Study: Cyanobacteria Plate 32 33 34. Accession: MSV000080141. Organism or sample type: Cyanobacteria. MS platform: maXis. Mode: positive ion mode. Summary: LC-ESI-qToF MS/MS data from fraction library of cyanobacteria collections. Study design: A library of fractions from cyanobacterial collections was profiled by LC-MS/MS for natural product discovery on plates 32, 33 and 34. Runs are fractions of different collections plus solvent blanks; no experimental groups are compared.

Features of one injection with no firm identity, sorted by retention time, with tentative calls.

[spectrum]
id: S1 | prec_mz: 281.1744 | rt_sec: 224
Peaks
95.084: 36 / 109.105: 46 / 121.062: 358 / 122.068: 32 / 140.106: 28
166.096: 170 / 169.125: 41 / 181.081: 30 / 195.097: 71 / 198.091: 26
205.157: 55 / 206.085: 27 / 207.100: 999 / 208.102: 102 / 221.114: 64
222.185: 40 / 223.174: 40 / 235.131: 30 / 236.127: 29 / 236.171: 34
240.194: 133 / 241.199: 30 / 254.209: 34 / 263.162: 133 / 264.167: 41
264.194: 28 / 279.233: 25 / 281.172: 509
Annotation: Tentative composition C16H25O4+. This spectrum alone may not be enough to confirm it.

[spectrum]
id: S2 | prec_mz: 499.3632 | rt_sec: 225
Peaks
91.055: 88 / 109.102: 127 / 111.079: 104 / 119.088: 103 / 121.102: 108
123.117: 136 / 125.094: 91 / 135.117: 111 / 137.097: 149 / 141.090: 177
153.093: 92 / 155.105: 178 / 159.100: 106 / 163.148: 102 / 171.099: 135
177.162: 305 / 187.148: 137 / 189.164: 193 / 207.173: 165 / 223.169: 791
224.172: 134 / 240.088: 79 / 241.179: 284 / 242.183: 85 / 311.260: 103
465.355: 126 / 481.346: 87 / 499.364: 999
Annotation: Assigned ions: 241.179 C14H25O3+, 223.169 C14H23O2+, 189.164 C14H21+, 141.090 C8H13O2+. Tentative composition C28H51O7+. Estimated probability 0.70.

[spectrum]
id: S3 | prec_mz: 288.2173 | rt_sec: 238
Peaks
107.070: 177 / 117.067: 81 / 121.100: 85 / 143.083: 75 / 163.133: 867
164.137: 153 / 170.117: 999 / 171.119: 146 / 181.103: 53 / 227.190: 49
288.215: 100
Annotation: Main product ions: 170.117 C9H16NO2+, 163.133 C8H19O3+, 121.100 C9H13+, 107.070 C4H11O3+. Tentative composition C15H30NO4+. Estimated probability 0.82.

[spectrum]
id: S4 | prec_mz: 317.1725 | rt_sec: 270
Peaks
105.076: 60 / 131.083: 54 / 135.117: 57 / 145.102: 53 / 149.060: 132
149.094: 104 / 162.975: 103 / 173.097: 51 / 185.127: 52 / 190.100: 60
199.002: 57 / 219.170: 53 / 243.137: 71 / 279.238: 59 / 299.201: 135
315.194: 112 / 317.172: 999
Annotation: Composition C17H26NaO4+; not identified further. This ion alone may not settle the call.

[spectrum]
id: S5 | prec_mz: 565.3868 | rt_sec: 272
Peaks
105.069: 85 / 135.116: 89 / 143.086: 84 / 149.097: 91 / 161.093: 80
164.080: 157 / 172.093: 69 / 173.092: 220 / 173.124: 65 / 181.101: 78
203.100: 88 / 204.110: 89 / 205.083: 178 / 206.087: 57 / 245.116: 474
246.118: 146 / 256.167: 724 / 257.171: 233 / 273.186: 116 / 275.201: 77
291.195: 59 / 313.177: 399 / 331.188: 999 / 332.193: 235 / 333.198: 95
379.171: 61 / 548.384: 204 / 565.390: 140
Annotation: Fragments with one fitting formula: 143.086 C11H11+, 135.116 C10H15+.

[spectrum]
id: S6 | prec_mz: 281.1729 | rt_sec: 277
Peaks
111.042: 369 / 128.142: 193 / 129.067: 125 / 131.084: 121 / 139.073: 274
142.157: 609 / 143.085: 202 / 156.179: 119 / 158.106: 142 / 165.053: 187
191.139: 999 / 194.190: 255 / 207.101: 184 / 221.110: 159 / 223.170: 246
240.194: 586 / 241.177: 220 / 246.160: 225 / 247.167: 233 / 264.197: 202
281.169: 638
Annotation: Fragments with one fitting formula: 128.142 C8H18N+.

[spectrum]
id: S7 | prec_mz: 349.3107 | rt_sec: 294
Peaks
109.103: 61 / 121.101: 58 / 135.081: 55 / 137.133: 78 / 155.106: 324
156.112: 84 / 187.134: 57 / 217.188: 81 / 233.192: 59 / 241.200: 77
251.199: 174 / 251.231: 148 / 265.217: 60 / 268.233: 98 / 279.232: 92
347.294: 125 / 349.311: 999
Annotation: Tentative composition C23H41O2+. This spectrum alone may not be enough to confirm it. Estimated probability 0.56.

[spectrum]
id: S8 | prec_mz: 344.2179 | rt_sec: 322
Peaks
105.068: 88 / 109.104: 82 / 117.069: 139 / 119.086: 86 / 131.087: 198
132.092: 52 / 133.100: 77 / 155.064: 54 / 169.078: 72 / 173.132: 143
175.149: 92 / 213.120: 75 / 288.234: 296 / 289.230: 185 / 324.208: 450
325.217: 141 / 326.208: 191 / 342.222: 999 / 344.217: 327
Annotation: Mass differences fit H2O to 326.208. Fragments with one fitting formula: 173.132 C13H17+, 119.086 C9H11+.

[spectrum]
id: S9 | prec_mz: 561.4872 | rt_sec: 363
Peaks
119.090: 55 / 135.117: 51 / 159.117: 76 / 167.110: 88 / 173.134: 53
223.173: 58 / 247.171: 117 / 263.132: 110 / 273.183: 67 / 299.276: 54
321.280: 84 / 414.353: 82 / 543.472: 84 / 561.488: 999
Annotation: Tentative composition C36H65O4+. A better scan would help confirm this.

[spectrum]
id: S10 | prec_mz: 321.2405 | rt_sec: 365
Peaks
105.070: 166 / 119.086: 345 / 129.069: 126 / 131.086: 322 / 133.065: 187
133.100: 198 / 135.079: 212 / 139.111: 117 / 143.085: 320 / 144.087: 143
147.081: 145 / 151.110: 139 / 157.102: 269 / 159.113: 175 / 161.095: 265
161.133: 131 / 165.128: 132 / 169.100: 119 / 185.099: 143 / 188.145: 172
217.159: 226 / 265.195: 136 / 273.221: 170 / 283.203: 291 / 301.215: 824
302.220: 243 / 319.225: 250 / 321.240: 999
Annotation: Tentative composition C18H34NaO3+. A better scan would help confirm this.

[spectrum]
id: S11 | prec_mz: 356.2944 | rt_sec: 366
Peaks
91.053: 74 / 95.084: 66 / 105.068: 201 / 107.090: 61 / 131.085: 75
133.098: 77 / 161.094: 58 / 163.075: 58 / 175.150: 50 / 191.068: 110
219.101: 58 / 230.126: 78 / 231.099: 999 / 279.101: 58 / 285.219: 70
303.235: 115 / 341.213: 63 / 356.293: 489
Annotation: Composition C24H38NO+; not identified further. A better scan would help confirm this. Much of the strong signal is not assigned to this ion.

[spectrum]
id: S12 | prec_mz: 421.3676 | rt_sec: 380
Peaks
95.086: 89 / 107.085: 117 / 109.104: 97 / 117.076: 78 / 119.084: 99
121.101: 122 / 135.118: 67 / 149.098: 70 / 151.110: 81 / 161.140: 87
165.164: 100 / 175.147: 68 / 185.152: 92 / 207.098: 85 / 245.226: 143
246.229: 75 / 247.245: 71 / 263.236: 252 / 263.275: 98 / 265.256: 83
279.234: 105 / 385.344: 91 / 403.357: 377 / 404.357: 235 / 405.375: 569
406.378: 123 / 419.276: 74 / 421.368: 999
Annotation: Fragments: 403.357 C27H47O2+, 263.236 C18H31O+, 245.226 C18H29+. Tentative composition C27H49O3+.

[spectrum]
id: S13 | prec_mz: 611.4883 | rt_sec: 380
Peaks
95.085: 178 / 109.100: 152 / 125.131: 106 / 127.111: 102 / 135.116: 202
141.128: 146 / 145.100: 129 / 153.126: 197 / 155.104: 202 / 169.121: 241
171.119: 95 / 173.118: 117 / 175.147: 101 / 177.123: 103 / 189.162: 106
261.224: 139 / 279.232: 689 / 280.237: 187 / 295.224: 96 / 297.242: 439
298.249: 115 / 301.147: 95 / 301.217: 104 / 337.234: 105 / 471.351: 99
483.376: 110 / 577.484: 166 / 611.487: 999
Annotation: Tentative composition C36H67O7+. Estimated probability 0.61.

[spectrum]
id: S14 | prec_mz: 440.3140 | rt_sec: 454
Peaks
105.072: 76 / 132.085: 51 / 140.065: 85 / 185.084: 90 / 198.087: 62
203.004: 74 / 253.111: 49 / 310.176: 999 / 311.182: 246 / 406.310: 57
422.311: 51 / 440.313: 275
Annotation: Formula candidates: C21H47NO6P+ (score 0.21, explains 54%).

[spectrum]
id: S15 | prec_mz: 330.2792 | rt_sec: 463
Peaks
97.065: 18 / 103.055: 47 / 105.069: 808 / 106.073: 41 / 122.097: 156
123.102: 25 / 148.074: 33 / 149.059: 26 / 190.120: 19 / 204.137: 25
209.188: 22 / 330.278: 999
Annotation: Main product ions: 122.097 C8H12N+, 105.069 C8H9+, 103.055 C8H7+. Ion C22H36NO+, likely [M+H]+ of C22H35NO; structure open. Estimated probability 0.71.
